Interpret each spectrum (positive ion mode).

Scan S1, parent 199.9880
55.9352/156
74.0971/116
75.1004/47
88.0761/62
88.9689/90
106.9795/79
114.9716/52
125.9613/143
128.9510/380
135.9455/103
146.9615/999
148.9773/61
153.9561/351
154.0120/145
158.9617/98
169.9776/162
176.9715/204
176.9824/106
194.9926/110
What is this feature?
Likely inorganic or metal-containing ion. It comes off at 8.1 min.

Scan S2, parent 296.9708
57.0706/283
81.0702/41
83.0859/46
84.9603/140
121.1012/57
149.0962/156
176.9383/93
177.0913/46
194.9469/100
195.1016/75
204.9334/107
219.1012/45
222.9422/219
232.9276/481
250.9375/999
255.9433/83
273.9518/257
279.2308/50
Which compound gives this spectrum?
Likely inorganic or metal-containing ion. It comes off at 8.3 min.

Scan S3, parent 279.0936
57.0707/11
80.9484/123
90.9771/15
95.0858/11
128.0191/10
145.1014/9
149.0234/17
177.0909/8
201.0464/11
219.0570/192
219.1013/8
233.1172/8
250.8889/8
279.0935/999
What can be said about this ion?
The ion is C18H16OP+. It comes off at 8.3 min.

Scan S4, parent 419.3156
57.0707/398 = C4H9+
71.0862/999 = C5H11+
85.1017/587 = C6H13+
90.9773/109
127.1484/69 = C9H19+
149.0235/749 = C8H5O3+
167.0340/67 = C8H7O4+
Which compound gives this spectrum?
Ion C26H43O4+, likely [M+H]+ of C26H42O4; structure open. It comes off at 8.6 min.
Ranked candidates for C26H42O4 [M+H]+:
Diisononyl phthalate, CC(C)CCCCCCOC(=O)c1ccccc1C(=O)OCCCCCCC(C)C: 0.30
Bis(3,5,5-trimethylhexyl) phthalate, CC(CCOC(=O)c1ccccc1C(=O)OCCC(C)CC(C)(C)C)CC(C)(C)C: 0.05
bis(2,4-dimethylheptyl) benzene-1,2-dicarboxylate, CCCC(C)CC(C)COC(=O)c1ccccc1C(=O)OCC(C)CC(C)CCC: 0.03
none of these: 0.62

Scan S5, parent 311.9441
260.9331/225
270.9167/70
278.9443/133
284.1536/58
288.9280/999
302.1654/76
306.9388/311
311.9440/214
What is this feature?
Likely inorganic or metal-containing ion. It comes off at 8.5 min.

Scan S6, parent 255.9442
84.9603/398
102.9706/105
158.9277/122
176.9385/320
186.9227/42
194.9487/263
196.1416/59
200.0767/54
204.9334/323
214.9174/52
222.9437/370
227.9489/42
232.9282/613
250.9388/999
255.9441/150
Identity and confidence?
Likely inorganic or metal-containing ion. It comes off at 8.3 min.

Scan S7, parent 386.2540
87.0446/336 = C4H7O2+
121.0650/282 = C8H9O+
163.0753/115 = C10H11O2+
177.1275/416 = C12H17O+ (piece *Cc1cc(C)c(O)c(C(C)(C)C)c1)
207.1017/999 = C12H15O3+
250.9388/43
263.1640/210
313.1648/143 = C16H25O6+ (piece *c1cc(CCC(=O)OCCOCCOCCO)cc(C)c1O)
Identity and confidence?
Likely Cc1cc(CCC(=O)OCCOCCOCCO)cc(C(C)(C)C)c1O (C20H32O6, [M+NH4]+). It comes off at 8.6 min.
Ranked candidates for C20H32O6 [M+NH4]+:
Cc1cc(CCC(=O)OCCOCCOCCO)cc(C(C)(C)C)c1O: 0.80
none of these: 0.20

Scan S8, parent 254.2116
57.0707/114 = C4H9+
67.0550/113 = C5H7+
69.0706/207 = C5H9+
71.0862/106 = C5H11+
81.0704/171 = C6H9+
83.0861/157 = C6H11+
85.1016/64 = C6H13+
93.0704/84 = C7H9+
95.0860/278 = C7H11+
97.1016/124 = C7H13+
100.0761/54 = C5H10NO+
107.0858/80 = C8H11+
109.1015/232 = C8H13+
121.1014/166 = C9H13+
123.1171/61 = C9H15+
124.1124/88 = C8H14N+
135.1169/172 = C10H15+
138.1279/108 = C9H16N+
149.1325/63 = C11H17+
152.1435/151 = C10H18N+
166.1591/88 = C11H20N+ (loss of C4H8O2)
191.1795/146 = C14H23+ (loss of CH5NO2)
198.0809/392
208.2061/380 = C14H26N+ (loss of CH2O2)
209.1899/76 = C14H25O+ (loss of CH3NO)
218.1905/55 = C15H24N+ (loss of 2 H2O)
226.2165/89 = C14H28NO+ (loss of CO)
254.2115/999 = C15H28NO2+ precursor
What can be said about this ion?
The ion is C15H28NO2+. It comes off at 8.7 min.

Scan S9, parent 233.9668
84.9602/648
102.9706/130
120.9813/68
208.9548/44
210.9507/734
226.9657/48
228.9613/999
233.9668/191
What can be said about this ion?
Likely inorganic or metal-containing ion. It comes off at 8.5 min.

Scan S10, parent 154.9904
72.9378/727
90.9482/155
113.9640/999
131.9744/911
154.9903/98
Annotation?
Likely inorganic or metal-containing ion. It comes off at 8.5 min.

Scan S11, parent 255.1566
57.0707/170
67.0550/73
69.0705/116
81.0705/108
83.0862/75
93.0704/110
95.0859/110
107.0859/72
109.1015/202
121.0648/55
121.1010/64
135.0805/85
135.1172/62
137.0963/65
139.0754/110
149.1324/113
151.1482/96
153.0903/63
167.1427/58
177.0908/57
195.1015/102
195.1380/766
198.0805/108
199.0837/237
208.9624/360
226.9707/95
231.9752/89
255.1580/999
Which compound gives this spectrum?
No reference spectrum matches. Formula: undetermined. Low-mass fragments fit 83.0862 C6H11+, 69.0705 C5H9+. It comes off at 8.4 min.

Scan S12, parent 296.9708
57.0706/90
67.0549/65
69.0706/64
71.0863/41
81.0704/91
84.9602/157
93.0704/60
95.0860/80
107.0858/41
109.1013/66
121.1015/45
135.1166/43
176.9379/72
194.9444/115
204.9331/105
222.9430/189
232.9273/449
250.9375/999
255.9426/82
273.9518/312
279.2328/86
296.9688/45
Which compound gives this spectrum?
Likely inorganic or metal-containing ion. It comes off at 8.7 min.

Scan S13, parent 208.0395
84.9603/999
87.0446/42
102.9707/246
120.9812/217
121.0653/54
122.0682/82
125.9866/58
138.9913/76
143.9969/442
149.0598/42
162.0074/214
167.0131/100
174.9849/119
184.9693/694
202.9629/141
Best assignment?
Likely inorganic or metal-containing ion. It comes off at 8.6 min.

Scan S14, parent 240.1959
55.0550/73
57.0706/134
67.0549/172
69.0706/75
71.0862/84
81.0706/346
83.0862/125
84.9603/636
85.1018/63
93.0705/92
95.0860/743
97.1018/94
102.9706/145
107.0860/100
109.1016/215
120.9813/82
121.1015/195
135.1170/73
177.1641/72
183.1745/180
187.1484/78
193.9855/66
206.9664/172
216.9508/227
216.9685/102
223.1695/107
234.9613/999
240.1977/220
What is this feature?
The ion is C14H26NO2+. This scan alone may not settle the call. It comes off at 8.4 min.

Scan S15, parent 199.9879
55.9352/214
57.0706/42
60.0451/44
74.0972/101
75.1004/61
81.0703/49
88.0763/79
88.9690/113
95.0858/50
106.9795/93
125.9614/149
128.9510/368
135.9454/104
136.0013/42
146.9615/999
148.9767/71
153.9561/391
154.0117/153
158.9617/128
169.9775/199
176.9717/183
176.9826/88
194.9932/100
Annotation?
Likely inorganic or metal-containing ion. It comes off at 8.6 min.

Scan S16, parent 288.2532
56.0502/16 = C3H6N+
57.0707/49 = C4H9+
71.0860/25 = C5H11+
74.0608/122 = C3H8NO+
84.9602/27
85.1018/24 = C6H13+
86.0970/19 = C5H12N+
88.0762/247 = C4H10NO+
90.9772/56
93.0989/16
102.0557/30 = C4H8NO2+
106.0867/35 = C4H12NO2+
113.0965/25 = C7H13O+
116.0720/14
120.0659/50 = C4H10NO3+
133.8358/13
183.1740/34
226.8946/42
241.9067/24
242.2480/262 = C15H32NO+ (loss of CH2O2)
244.9554/16
254.8877/18
264.8726/19
264.9259/20
270.2424/79
282.9353/20
288.2533/999 = C16H34NO3+ precursor
What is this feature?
Ion C16H34NO3+, likely [M+H]+ of C16H33NO3; structure open. It comes off at 8.6 min.
Ranked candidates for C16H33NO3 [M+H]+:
2-[dodecyl(2-hydroxyethyl)amino]acetic acid, CCCCCCCCCCCCN(CCO)CC(=O)O: 0.25
none of these: 0.75

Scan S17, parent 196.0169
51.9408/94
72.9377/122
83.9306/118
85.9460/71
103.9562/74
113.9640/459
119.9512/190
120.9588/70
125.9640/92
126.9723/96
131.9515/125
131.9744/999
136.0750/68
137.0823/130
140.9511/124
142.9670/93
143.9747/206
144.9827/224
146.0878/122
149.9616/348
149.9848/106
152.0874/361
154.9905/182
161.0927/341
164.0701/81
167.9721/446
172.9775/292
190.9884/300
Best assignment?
Likely inorganic or metal-containing ion. It comes off at 8.2 min.

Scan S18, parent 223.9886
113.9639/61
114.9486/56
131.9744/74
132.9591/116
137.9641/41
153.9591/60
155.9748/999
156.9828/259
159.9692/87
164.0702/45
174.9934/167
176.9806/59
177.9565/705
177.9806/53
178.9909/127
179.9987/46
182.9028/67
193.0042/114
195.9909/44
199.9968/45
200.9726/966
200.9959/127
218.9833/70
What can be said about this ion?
Likely inorganic or metal-containing ion. It comes off at 8.2 min.

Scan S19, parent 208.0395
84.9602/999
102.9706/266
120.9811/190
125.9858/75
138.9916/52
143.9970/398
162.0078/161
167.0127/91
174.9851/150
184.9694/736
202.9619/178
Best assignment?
Likely inorganic or metal-containing ion. It comes off at 8.3 min.

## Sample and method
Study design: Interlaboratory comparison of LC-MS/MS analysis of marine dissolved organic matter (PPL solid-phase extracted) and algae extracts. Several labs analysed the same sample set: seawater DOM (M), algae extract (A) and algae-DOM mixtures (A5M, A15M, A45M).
Run details: method: laboratory 7; run type: blank
Dataset: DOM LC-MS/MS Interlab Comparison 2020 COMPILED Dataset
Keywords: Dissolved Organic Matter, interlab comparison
